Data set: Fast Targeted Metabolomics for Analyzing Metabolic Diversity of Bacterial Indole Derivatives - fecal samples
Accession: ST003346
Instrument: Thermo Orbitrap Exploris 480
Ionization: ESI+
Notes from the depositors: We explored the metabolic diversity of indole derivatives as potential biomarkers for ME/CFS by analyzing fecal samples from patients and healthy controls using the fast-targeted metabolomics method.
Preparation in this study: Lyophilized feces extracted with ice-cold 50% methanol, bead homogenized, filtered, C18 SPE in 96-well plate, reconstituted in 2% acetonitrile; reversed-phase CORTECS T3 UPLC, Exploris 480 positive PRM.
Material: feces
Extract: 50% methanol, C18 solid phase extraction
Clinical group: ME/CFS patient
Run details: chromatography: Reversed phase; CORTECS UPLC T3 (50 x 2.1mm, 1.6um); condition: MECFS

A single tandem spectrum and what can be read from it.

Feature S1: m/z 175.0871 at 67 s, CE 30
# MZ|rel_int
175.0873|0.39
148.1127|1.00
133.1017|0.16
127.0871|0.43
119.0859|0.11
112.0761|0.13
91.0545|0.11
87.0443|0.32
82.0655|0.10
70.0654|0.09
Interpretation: Ion formula probably C10H11N2O+.
